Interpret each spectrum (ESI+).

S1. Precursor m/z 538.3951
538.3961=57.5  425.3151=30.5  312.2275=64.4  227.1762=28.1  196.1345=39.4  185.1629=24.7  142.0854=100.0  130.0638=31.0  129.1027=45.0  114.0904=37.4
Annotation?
Tentative composition C28H52N5O5+. Elutes at 471 s.
Assigned peaks: 538.3961 = C28H52N5O5+ (precursor); 425.3151 = C27H41N2O2+; 312.2275 = C16H30N3O3+; 185.1629 = C10H21N2O+; 142.0854 = C7H12NO2+; 130.0638 = C9H8N+; 114.0904 = C6H12NO+

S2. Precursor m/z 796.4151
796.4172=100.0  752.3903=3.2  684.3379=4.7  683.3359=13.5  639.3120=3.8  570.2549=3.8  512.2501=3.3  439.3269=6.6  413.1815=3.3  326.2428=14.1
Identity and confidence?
C38H59N7NaO10+; most likely C38H59N7O10 as [M+Na]+. No structure assigned. This ion alone may not settle the call. Elutes at 452 s.

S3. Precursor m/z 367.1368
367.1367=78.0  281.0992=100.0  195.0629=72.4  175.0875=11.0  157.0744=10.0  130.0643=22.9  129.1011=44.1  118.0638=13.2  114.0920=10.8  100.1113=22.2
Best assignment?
By mass alone: 100.1113 C6H14N+. Formula candidates: C19H19N4O4+ 0.08. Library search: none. Elutes at 458 s.

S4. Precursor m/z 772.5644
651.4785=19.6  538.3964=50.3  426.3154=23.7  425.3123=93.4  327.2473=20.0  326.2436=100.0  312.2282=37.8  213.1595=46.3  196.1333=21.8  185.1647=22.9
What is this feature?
Tentatively CNC(C(=O)NC(C(=O)N(C)C(C(=O)NC(C(=O)N(C)C(C(=O)N(C)C(C(=O)NCCc1ccccc1)C(C)C)C(C)C)C(C)C)C(C)C)C(C)C)C(C)C or a related isomer (C42H73N7O6, [M+H]+). Likely class: Carboxylic acids and derivatives. Elutes at 496 s.
Chance of each structure for C42H73N7O6 [M+H]+: CNC(C(=O)NC(C(=O)N(C)C(C(=O)NC(C(=O)N(C)C(C(=O)N(C)C(C(=O)NCCc1ccccc1)C(C)C)C(C)C)C(C)C)C(C)C)C(C)C)C(C)C (0.15); CC(C)C(N)C(=O)N(C)C(C(=O)NC(C(=O)N(C)C(C(=O)N(C)C(C(=O)N(C)C(C(=O)NCCc1ccccc1)C(C)C)C(C)C)C(C)C)C(C)C)C(C)C (in silico) (0.05); other (0.80)
Assigned peaks: 213.1595 = C11H21N2O2+; 196.1333 = C11H18NO2+; 185.1647 = C10H21N2O+

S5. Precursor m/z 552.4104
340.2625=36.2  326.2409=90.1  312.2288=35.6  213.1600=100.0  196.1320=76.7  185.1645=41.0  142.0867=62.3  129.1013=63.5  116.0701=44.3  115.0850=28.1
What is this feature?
By mass alone: 116.0701 C5H10NO2+, 115.0850 C5H11N2O+. No confident formula. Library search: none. Elutes at 445 s.

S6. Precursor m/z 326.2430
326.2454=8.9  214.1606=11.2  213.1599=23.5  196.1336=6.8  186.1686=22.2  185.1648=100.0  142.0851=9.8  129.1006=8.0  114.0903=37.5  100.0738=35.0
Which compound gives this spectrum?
Formula candidates: C17H32N3O3+ 0.09. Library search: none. Elutes at 474 s.

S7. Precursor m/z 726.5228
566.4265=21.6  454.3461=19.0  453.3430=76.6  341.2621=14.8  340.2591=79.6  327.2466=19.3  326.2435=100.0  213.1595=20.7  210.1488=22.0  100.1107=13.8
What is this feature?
C40H68N7O5+; most likely C40H67N7O5 as [M+H]+. No structure assigned. Elutes at 483 s.
Assigned peaks: 213.1595 = C11H21N2O2+; 210.1488 = C12H20NO2+; 100.1107 = C6H14N+

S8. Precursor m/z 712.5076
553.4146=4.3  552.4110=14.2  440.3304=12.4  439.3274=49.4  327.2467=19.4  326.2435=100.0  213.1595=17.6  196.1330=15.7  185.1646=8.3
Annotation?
Tentatively Rhabdopeptide J, CNC(C(=O)NC(C(=O)N(C)C(C(=O)N(C)C(C(=O)N(C)C(C(=O)NCCc1c[nH]c2ccccc12)C(C)C)C(C)C)C(C)C)C(C)C)C(C)C or a related isomer (C39H65N7O5, [M+H]+). Likely class: Carboxylic acids and derivatives. Elutes at 467 s.
Chance of each structure for C39H65N7O5 [M+H]+: Rhabdopeptide J, CNC(C(=O)NC(C(=O)N(C)C(C(=O)N(C)C(C(=O)N(C)C(C(=O)NCCc1c[nH]c2ccccc12)C(C)C)C(C)C)C(C)C)C(C)C)C(C)C (0.37); CC(C)C(N)C(=O)N(C)C(C(=O)N(C)C(C(=O)N(C)C(C(=O)N(C)C(C(=O)NCCc1c[nH]c2ccccc12)C(C)C)C(C)C)C(C)C)C(C)C (in silico) (0.03); other (0.60)
Assigned peaks: 213.1595 = C11H21N2O2+; 196.1330 = C11H18NO2+; 185.1646 = C10H21N2O+

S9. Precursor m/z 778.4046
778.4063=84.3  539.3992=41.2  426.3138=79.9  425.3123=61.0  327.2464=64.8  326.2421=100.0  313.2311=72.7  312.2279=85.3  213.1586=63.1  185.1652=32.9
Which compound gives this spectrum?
Tentative composition C38H57N7NaO9+. This ion alone may not settle the call. Elutes at 498 s.
Assigned peaks: 778.4063 = C38H57N7NaO9+ (precursor); 185.1652 = C10H21N2O+

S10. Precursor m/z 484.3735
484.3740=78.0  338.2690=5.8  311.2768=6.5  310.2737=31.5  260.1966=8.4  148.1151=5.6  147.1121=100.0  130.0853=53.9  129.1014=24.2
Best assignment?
C26H50N3O5+; most likely C26H49N3O5 as [M+H]+. No structure assigned. Elutes at 500 s.
Assigned peaks: 484.3740 = C26H50N3O5+ (precursor); 338.2690 = C20H36NO3+; 310.2737 = C19H36NO2+; 147.1121 = C6H15N2O2+; 130.0853 = C6H12NO2+

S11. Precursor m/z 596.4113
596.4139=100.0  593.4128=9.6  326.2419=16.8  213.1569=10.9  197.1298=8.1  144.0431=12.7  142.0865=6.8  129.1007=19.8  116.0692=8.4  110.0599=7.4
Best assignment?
Tentative composition C32H55N5NaO4+. This ion alone may not settle the call. Elutes at 466 s.
Assigned peaks: 596.4139 = C32H55N5NaO4+ (precursor); 144.0431 = C9H6NO+; 142.0865 = C7H12NO2+; 116.0692 = C5H10NO2+; 110.0599 = C6H8NO+

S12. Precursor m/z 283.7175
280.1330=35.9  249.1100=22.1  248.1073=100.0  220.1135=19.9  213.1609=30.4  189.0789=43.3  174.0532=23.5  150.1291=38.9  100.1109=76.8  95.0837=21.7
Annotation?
No confident formula. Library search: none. Elutes at 501 s.

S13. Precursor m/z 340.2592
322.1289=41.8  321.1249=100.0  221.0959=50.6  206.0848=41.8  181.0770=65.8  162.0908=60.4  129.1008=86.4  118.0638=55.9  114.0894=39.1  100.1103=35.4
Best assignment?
By mass alone: 100.1103 C6H14N+. No confident formula. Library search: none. Elutes at 449 s.

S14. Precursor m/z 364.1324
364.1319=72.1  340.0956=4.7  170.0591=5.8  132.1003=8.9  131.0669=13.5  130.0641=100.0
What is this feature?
Formula candidates: C13H22N3O9+ 0.19. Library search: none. Elutes at 523 s.

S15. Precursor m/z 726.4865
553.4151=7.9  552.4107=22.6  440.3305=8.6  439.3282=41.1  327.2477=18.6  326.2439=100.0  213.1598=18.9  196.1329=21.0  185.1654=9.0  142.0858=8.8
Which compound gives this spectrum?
C39H64N7O6+; most likely C39H63N7O6 as [M+H]+. No structure assigned. Elutes at 444 s.
Chance of each structure for C39H63N7O6 [M+H]+: CNC(C(=O)NC(C(=O)N(C)C(C(=O)N(C)C(C(=O)N(C)C(C(=O)NCC(=O)c1c[nH]c2ccccc12)C(C)C)C(C)C)C(C)C)C(C)C)C(C)C (in silico) (0.15); CC(C)C(N)C(=O)N(C)C(C(=O)N(C)C(C(=O)N(C)C(C(=O)N(C)C(C(=O)NCC(=O)c1c[nH]c2ccccc12)C(C)C)C(C)C)C(C)C)C(C)C (in silico) (0.03); other (0.82)
Assigned peaks: 213.1598 = C11H21N2O2+; 196.1329 = C11H18NO2+; 185.1654 = C10H21N2O+; 142.0858 = C7H12NO2+

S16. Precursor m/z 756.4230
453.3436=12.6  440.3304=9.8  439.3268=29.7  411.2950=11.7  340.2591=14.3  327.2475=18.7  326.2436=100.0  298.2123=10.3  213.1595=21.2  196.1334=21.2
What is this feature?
Tentative composition C38H58N7O9+. Elutes at 497 s.
Assigned peaks: 213.1595 = C11H21N2O2+; 196.1334 = C11H18NO2+

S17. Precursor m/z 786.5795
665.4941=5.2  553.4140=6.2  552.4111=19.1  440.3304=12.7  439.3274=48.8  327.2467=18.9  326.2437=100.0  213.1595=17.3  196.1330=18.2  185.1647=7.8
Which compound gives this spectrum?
Tentatively CNC(C(=O)NC(C(=O)N(C)C(C(=O)N(C)C(C(=O)N(C)C(C(=O)N(C)C(C(=O)NCCc1ccccc1)C(C)C)C(C)C)C(C)C)C(C)C)C(C)C)C(C)C or a related isomer (C43H75N7O6, [M+H]+). Likely class: Carboxylic acids and derivatives. Elutes at 510 s.
Chance of each structure for C43H75N7O6 [M+H]+: CNC(C(=O)NC(C(=O)N(C)C(C(=O)N(C)C(C(=O)N(C)C(C(=O)N(C)C(C(=O)NCCc1ccccc1)C(C)C)C(C)C)C(C)C)C(C)C)C(C)C)C(C)C (0.33); CC(C)C(N)C(=O)N(C)C(C(=O)N(C)C(C(=O)N(C)C(C(=O)N(C)C(C(=O)N(C)C(C(=O)NCCc1ccccc1)C(C)C)C(C)C)C(C)C)C(C)C)C(C)C (in silico) (0.04); other (0.63)
Assigned peaks: 213.1595 = C11H21N2O2+; 196.1330 = C11H18NO2+; 185.1647 = C10H21N2O+

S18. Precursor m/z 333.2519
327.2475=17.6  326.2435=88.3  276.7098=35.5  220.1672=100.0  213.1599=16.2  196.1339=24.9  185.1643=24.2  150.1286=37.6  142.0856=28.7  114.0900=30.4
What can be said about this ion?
By mass alone: 150.1286 C10H16N+. No confident formula. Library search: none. Elutes at 499 s.

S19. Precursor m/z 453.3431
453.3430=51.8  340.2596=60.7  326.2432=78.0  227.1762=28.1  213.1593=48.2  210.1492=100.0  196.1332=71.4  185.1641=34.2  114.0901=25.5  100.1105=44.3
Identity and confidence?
Tentative composition C24H45N4O4+. Elutes at 494 s.
Assigned peaks: 453.3430 = C24H45N4O4+ (precursor); 213.1593 = C11H21N2O2+; 210.1492 = C12H20NO2+; 196.1332 = C11H18NO2+; 185.1641 = C10H21N2O+; 114.0901 = C6H12NO+; 100.1105 = C6H14N+

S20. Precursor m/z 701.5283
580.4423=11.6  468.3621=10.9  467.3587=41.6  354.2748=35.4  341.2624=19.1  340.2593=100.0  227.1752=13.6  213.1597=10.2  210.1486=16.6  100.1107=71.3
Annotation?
Likely Rhabdopeptide 700.5, CNC(C(=O)N(C)C(CC(C)C)C(=O)N(C)C(C(=O)N(C)C(C(=O)N(C)C(C(=O)NCCc1ccccc1)C(C)C)C(C)C)C(C)C)C(C)C or a close isomer (C39H68N6O5, [M+H]+). Likely class: Carboxylic acids and derivatives. Elutes at 508 s.
Assigned peaks: 227.1752 = C12H23N2O2+; 213.1597 = C11H21N2O2+; 210.1486 = C12H20NO2+; 100.1107 = C6H14N+

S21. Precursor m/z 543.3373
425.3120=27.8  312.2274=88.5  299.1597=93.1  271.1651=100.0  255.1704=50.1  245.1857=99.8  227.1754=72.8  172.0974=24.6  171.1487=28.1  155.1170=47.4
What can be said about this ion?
No confident formula. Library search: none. Elutes at 446 s.

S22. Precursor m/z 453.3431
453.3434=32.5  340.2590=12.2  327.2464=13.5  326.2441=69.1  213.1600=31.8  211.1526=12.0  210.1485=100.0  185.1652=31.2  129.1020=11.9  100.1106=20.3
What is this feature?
Tentative composition C24H45N4O4+. Elutes at 462 s.
Assigned peaks: 453.3434 = C24H45N4O4+ (precursor); 210.1485 = C12H20NO2+; 185.1652 = C10H21N2O+; 100.1106 = C6H14N+

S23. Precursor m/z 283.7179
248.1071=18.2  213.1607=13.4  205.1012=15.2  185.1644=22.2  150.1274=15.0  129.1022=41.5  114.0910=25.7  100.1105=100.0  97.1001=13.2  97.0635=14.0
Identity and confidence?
No confident formula. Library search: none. Elutes at 527 s.

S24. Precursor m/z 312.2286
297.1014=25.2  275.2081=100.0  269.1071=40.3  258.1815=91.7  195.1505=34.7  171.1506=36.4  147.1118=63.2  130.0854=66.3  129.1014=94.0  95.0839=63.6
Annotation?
No confident formula. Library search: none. Elutes at 469 s.

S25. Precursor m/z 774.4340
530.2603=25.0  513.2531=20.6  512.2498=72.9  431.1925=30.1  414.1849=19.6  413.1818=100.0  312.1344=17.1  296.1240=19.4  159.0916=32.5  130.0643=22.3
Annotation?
C38H60N7O10+; most likely C38H59N7O10 as [M+H]+. No structure assigned. Elutes at 451 s.
Assigned peaks: 530.2603 = C26H36N5O7+; 159.0916 = C10H11N2+; 130.0643 = C9H8N+

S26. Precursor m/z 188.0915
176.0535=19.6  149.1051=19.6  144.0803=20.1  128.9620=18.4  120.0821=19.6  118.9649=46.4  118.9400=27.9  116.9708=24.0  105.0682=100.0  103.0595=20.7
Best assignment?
Tentative composition C8H14NO4+. This scan alone may not settle the call. Some main peaks are unassigned, so the spectrum may be mixed. Elutes at 518 s.

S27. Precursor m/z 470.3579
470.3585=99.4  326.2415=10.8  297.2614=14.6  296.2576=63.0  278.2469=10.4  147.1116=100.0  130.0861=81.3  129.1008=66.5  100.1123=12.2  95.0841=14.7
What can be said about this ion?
Tentative composition C25H48N3O5+. Elutes at 477 s.
Assigned peaks: 470.3585 = C25H48N3O5+ (precursor); 326.2415 = C17H32N3O3+; 296.2576 = C18H34NO2+; 278.2469 = C18H32NO+; 147.1116 = C6H15N2O2+; 130.0861 = C6H12NO2+; 100.1123 = C6H14N+; 95.0841 = C7H11+

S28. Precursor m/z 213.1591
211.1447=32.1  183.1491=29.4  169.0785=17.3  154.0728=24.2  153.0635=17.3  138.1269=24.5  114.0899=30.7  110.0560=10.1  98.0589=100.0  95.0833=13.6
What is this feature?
Tentative composition C11H21N2O2+. Elutes at 448 s.
Assigned peaks: 183.1491 = C10H19N2O+; 138.1269 = C9H16N+; 114.0899 = C6H12NO+; 98.0589 = C5H8NO+; 95.0833 = C7H11+

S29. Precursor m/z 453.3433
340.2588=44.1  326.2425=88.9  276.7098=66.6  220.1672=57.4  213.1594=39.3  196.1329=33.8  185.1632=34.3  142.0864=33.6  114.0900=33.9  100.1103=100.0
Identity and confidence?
By mass alone: 100.1103 C6H14N+. No confident formula. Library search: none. Elutes at 528 s.

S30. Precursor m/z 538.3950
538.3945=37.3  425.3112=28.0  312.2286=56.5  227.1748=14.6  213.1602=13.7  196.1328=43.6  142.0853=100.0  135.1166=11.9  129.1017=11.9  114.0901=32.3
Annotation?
Tentative composition C28H52N5O5+. Elutes at 505 s.
Assigned peaks: 538.3945 = C28H52N5O5+ (precursor); 312.2286 = C16H30N3O3+; 227.1748 = C12H23N2O2+; 196.1328 = C11H18NO2+; 142.0853 = C7H12NO2+; 135.1166 = C10H15+; 114.0901 = C6H12NO+

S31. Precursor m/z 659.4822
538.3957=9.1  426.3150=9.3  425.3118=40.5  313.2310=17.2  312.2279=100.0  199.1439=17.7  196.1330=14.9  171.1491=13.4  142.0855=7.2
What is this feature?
Tentatively Rhabdopeptide L, CNC(C(=O)NC(C(=O)NC(C(=O)N(C)C(C(=O)N(C)C(C(=O)NCCc1ccccc1)C(C)C)C(C)C)C(C)C)C(C)C)C(C)C or a related isomer (C36H62N6O5, [M+H]+). Likely class: Carboxylic acids and derivatives. Elutes at 468 s.
Chance of each structure for C36H62N6O5 [M+H]+: CC(C)C(N)C(=O)NC(C(=O)N(C)C(C(=O)N(C)C(C(=O)N(C)C(C(=O)NCCc1ccccc1)C(C)C)C(C)C)C(C)C)C(C)C (in silico) (0.08); Rhabdopeptide L, CNC(C(=O)NC(C(=O)NC(C(=O)N(C)C(C(=O)N(C)C(C(=O)NCCc1ccccc1)C(C)C)C(C)C)C(C)C)C(C)C)C(C)C (0.05); other (0.87)
Assigned peaks: 199.1439 = C10H19N2O2+; 196.1330 = C11H18NO2+; 171.1491 = C9H19N2O+; 142.0855 = C7H12NO2+

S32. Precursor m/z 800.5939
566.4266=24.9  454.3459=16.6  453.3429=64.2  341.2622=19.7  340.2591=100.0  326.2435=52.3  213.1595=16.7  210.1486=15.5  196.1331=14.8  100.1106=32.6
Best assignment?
C44H78N7O6+; most likely C44H77N7O6 as [M+H]+. No structure assigned. Elutes at 526 s.
Chance of each structure for C44H77N7O6 [M+H]+: Rhabdopeptide 5, CNC(CC(C)C)C(=O)N(C)C(C(=O)NC(C(=O)N(C)C(C(=O)N(C)C(C(=O)N(C)C(C(=O)NCCc1ccccc1)C(C)C)C(C)C)C(C)C)C(C)C)C(C)C (0.15); CNC(CC(C)C)C(=O)NC(C(=O)N(C)C(C(=O)N(C)C(C(=O)N(C)C(C(=O)N(C)C(C(=O)NCCc1ccccc1)C(C)C)C(C)C)C(C)C)C(C)C)C(C)C (0.05); CC(C)C(NC(=O)C(C(C)C)N(C)C)C(=O)N(C)C(C(=O)N(C)C(C(=O)N(C)C(C(=O)N(C)C(C(=O)NCCc1ccccc1)C(C)C)C(C)C)C(C)C)C(C)C (in silico) (0.05); other (0.75)
Assigned peaks: 213.1595 = C11H21N2O2+; 210.1486 = C12H20NO2+; 196.1331 = C11H18NO2+; 100.1106 = C6H14N+

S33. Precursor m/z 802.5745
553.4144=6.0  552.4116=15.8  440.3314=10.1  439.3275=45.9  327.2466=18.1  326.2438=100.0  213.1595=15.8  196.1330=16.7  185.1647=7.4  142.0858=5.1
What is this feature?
Tentative composition C43H76N7O7+. Likely class: Carboxylic acids and derivatives. Elutes at 458 s.
Assigned peaks: 213.1595 = C11H21N2O2+; 196.1330 = C11H18NO2+; 185.1647 = C10H21N2O+; 142.0858 = C7H12NO2+

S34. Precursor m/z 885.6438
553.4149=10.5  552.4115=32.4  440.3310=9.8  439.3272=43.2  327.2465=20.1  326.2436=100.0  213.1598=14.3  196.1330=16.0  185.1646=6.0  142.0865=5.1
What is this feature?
C48H85N8O7+; most likely C48H84N8O7 as [M+H]+. No structure assigned. Elutes at 523 s.
Chance of each structure for C48H84N8O7 [M+H]+: CNC(C(=O)NC(C(=O)N(C)C(C(=O)N(C)C(C(=O)NC(C(=O)N(C)C(C(=O)N(C)C(C(=O)NCCc1ccccc1)C(C)C)C(C)C)C(C)C)C(C)C)C(C)C)C(C)C)C(C)C (0.19); CNC(C(=O)NC(C(=O)N(C)C(C(=O)N(C)C(C(=O)N(C)C(C(=O)NC(C(=O)N(C)C(C(=O)NCCc1ccccc1)C(C)C)C(C)C)C(C)C)C(C)C)C(C)C)C(C)C)C(C)C (in silico) (0.16); other (0.65)
Assigned peaks: 213.1598 = C11H21N2O2+; 196.1330 = C11H18NO2+; 185.1646 = C10H21N2O+; 142.0865 = C7H12NO2+

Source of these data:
Organism or sample type: Photorhabdus or Xenorhabdus
MS platform: impact
Study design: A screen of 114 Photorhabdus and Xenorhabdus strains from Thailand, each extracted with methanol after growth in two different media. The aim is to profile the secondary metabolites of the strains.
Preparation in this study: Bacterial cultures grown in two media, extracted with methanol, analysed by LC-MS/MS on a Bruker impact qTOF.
Method: Bruker impact qTOF LC-MS/MS
Extract: methanol
Material: bacterial culture extract
Study: PhotoXeno Thai screen
Keywords: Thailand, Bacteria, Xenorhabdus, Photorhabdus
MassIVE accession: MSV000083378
